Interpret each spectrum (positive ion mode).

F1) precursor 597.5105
mz:597.5134 int:19
mz:300.2609 int:18
mz:299.2533 int:100 C18H35O3+
mz:281.2466 int:8 C18H33O2+
mz:253.2150 int:20 C16H29O2+
mz:235.2077 int:18
mz:217.1914 int:6 C16H25+
mz:216.1346 int:6
mz:139.1014 int:6
mz:135.1149 int:9 C10H15+
Call: Tentative composition C36H69O6+. A better scan would help confirm this. Observed at 700 s.

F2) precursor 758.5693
mz:758.5691 int:57 precursor
mz:186.0751 int:1
mz:185.0744 int:6
mz:184.0715 int:100 C5H15NO4P+
mz:124.9982 int:3
Call: A weak lead: PC 34:2, C42H80NO8P, [M+H]+. Observed at 704 s.

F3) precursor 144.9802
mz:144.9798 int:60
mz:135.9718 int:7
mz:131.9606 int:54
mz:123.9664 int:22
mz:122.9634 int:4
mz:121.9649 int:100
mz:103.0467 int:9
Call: Likely inorganic or metal-containing ion. A better scan would help confirm this. Observed at 711 s.

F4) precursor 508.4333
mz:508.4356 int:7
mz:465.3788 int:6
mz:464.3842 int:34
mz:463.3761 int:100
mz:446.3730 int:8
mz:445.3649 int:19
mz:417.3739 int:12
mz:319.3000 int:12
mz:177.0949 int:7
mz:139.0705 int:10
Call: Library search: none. Candidate ion formulas, none certain: C31H58NO4+ (61% of fragment height). Under C31H58NO4+: fragments: 463.3761 C29H51O4+, 445.3649 C29H49O3+. Mass differences fit C2H7N to 463.3761. Observed at 713 s.

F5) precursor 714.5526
mz:698.5643 int:15
mz:697.5404 int:31
mz:696.5381 int:100 C40H74NO8+ (H2O lost)
mz:536.4962 int:12 C34H66NO3+ (C6H10O6 lost)
mz:535.4905 int:17
mz:534.4883 int:57 C34H64NO3+ (C6H12O6 lost)
mz:516.4709 int:15 C34H62NO2+ (C6H14O7 lost)
mz:263.2552 int:27
mz:262.2497 int:100 C18H32N+
mz:184.0697 int:19
Call: A weak lead: HexCer 34:2;O3, C40H75NO9, [M+H]+. Observed at 717 s.

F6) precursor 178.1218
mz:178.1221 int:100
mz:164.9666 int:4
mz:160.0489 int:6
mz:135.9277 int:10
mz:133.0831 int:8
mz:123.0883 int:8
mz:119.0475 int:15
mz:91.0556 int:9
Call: Composition C11H16NO+; not identified further. A better scan would help confirm this. Observed at 717 s.

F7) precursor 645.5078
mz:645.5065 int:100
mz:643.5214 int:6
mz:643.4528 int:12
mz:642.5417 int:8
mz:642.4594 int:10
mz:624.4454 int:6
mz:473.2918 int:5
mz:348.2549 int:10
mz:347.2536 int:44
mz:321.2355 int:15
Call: Tentative composition C40H69O6+. A better scan would help confirm this. Observed at 720 s.

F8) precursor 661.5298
mz:661.5334 int:24
mz:659.5543 int:10
mz:658.5536 int:21
mz:657.5391 int:6
mz:522.5261 int:5
mz:521.5083 int:33
mz:520.5083 int:100
mz:495.2641 int:6
mz:439.2023 int:5
mz:242.2471 int:5 C15H32NO+
Call: Probably PE-Cer 34:1;O2, C36H73N2O6P, as [M+H]+. Observed at 721 s.

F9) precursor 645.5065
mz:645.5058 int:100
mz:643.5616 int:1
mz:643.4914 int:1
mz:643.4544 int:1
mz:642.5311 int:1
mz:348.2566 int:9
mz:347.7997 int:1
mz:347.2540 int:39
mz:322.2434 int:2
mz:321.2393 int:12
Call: Tentative composition C38H70NaO6+. Observed at 722 s.
Chance of each structure for C38H70O6 [M+Na]+: CCCCCCCCC1OC1CCCCCCCC(=O)OCCOC(=O)CCCCCCCC1OC1CCCCCCCC: 16%; CCCCCCC(O)CC=CCCCCCCCC(=O)OCCOC(=O)CCCCCCCC=CCC(O)CCCCCC: 14%; something else: 70%

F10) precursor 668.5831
mz:668.5797 int:82 precursor
mz:665.5180 int:12
mz:665.4561 int:10
mz:574.5384 int:12 C34H72NO5+ (C6H6O lost)
mz:370.3266 int:11 C22H44NO3+
mz:325.2701 int:100 C20H37O3+
mz:279.2285 int:39 C18H31O2+
mz:209.1686 int:10
mz:147.1188 int:12
mz:135.1159 int:12 C10H15+
Call: Tentative composition C40H78NO6+. Observed at 722 s.

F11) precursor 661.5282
mz:661.5256 int:28 precursor
mz:659.5504 int:21
mz:658.5475 int:29
mz:657.5413 int:4
mz:551.3247 int:7
mz:522.5207 int:4 C34H68NO2+ (C2H6NO4P lost)
mz:521.5138 int:38
mz:520.5078 int:100
mz:502.5014 int:7
mz:266.2457 int:8 C17H32NO+
Call: Probably PE-Cer 34:1;O2, C36H73N2O6P, as [M+H]+. Observed at 723 s.

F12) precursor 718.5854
mz:557.5350 int:49
mz:556.5304 int:100 C34H70NO4+ (C6H10O5 lost)
mz:554.5123 int:37 C34H68NO4+ (C6H12O5 lost)
mz:540.5196 int:21
mz:539.5240 int:20
mz:538.5209 int:81
mz:537.5069 int:29
mz:536.5007 int:32 C34H66NO3+ (C6H14O6 lost)
mz:300.2873 int:20 C18H38NO2+
mz:284.2941 int:32 C18H38NO+
Call: Likely formula C40H79NO9 ([M+H]+, ion C40H80NO9+). Observed at 725 s.

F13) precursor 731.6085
mz:731.6027 int:35 precursor
mz:729.5773 int:4
mz:728.9686 int:5
mz:728.4747 int:9
mz:727.9782 int:25
mz:727.4621 int:5
mz:687.4475 int:4
mz:339.2836 int:4 C21H39O3+
mz:185.0687 int:5
mz:184.0718 int:100 C5H15NO4P+
Call: Composition C41H84N2O6P+; not identified further. Class: Sphingolipids. A better scan would help confirm this. Observed at 734 s.

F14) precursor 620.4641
mz:620.4618 int:35 precursor
mz:618.5497 int:20
mz:617.5497 int:24
mz:480.4495 int:11
mz:479.4446 int:24 C31H59O3+ (C2H8NO4P lost)
mz:380.2230 int:8
mz:364.2618 int:36
mz:264.2673 int:10 C18H34N+
mz:258.2135 int:12
mz:257.2090 int:100 C15H29O3+
Call: Likely formula C33H66NO7P ([M+H]+, ion C33H67NO7P+). Class: Glycerophospholipids. A better scan would help confirm this. Observed at 738 s.

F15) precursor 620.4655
mz:620.4626 int:25 precursor
mz:618.5489 int:14
mz:618.4839 int:12
mz:617.5387 int:28
mz:573.5267 int:11
mz:479.4482 int:22
mz:364.2610 int:22 C18H39NO4P+
mz:264.2660 int:10 C18H34N+
mz:258.2147 int:12
mz:257.2085 int:100 C15H29O3+
Call: Probably PE O-28:1, C33H66NO7P, as [M+H]+. Observed at 739 s.

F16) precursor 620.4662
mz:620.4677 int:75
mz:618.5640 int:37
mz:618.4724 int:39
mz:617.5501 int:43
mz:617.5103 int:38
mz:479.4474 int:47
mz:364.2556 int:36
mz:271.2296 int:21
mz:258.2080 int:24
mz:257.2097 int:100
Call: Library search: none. No confident formula. Mass differences fit C2H8NO4P to 479.4474. Observed at 740 s.

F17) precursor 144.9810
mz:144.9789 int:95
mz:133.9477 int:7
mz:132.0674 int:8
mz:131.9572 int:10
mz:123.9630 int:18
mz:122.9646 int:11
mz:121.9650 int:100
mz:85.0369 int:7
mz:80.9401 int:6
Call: Likely inorganic or metal-containing ion. Observed at 741 s.

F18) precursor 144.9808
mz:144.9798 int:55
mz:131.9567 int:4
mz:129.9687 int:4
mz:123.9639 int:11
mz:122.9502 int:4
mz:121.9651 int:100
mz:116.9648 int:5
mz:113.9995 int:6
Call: Likely inorganic or metal-containing ion. Observed at 742 s.

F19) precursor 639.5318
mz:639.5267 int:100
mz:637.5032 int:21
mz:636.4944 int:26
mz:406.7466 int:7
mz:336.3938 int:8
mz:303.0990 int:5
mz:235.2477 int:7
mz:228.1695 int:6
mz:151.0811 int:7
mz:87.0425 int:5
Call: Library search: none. No confident formula. Fragments with one fitting formula: 87.0425 C4H7O2+. Observed at 743 s.

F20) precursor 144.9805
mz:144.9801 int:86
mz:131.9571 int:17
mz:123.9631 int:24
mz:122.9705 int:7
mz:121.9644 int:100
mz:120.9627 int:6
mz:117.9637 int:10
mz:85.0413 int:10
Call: Likely inorganic or metal-containing ion. Observed at 744 s.

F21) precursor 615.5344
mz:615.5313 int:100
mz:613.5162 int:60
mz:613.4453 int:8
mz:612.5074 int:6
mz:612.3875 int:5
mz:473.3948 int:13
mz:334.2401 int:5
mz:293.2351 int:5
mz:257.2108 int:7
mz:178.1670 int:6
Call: Tentative composition C40H71O4+. A better scan would help confirm this. Observed at 746 s.

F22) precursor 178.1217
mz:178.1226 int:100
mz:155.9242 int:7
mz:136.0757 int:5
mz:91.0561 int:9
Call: Tentative composition C11H16NO+. Observed at 747 s.

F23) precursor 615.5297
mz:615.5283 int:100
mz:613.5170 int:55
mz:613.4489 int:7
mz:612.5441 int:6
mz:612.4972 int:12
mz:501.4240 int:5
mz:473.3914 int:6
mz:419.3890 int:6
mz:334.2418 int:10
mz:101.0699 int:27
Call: Tentative composition C40H71O4+. A better scan would help confirm this. Observed at 747 s.

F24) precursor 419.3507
mz:419.3510 int:99 precursor
mz:417.3386 int:4
mz:367.3095 int:4
mz:245.0877 int:3
mz:190.9051 int:4
mz:184.0731 int:4
mz:155.1359 int:4
mz:154.0583 int:4
mz:153.0524 int:100 C8H9O3+
mz:125.0581 int:9 C7H9O2+
Call: Likely formula C27H46O3 ([M+H]+, ion C27H47O3+). A better scan would help confirm this. Observed at 748 s.

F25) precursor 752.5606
mz:752.5593 int:100 precursor
mz:750.5602 int:15
mz:611.5444 int:22 C38H76O3P+ (C5H3NO4 lost)
mz:484.2715 int:15
mz:392.2962 int:19
mz:389.3016 int:17 C25H41O3+
mz:362.2755 int:19 C19H41NO3P+
mz:361.2722 int:28 C23H37O3+
mz:184.0713 int:83 C5H15NO4P+
mz:107.0863 int:14
Call: Composition C43H79NO7P+; not identified further. Class: Glycerophospholipids. A better scan would help confirm this. Observed at 748 s.

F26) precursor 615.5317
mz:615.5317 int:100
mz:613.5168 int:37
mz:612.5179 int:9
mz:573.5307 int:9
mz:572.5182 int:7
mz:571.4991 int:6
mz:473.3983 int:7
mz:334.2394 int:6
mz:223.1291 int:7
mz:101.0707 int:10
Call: Tentative composition C40H71O4+. A better scan would help confirm this. Observed at 748 s.

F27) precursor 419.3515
mz:419.3523 int:100 precursor
mz:417.3344 int:2
mz:321.1418 int:2
mz:236.9930 int:2
mz:190.0976 int:2
mz:161.0718 int:2
mz:154.0566 int:5
mz:153.0529 int:80 C8H9O3+
mz:141.0548 int:3
mz:125.0580 int:5 C7H9O2+
Call: Tentative composition C27H47O3+. A better scan would help confirm this. Observed at 749 s.

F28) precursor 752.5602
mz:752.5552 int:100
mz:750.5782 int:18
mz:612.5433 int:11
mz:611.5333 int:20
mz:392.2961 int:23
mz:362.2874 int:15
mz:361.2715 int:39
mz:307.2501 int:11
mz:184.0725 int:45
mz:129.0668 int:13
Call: Tentative composition C43H79NO7P+. Observed at 750 s.

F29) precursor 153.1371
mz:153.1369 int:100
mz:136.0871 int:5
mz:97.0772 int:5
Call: Tentative composition C9H17N2+. A better scan would help confirm this. Observed at 751 s.

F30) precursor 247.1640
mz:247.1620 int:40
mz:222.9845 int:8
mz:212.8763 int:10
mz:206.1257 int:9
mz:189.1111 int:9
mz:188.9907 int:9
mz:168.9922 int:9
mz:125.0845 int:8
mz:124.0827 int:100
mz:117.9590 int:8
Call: Tentative composition C12H19N6+. A better scan would help confirm this. Some main peaks are unassigned, so the spectrum may be mixed. Observed at 751 s.

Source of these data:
Organism or sample type: Mus musculus
MS platform: maXis
Preparation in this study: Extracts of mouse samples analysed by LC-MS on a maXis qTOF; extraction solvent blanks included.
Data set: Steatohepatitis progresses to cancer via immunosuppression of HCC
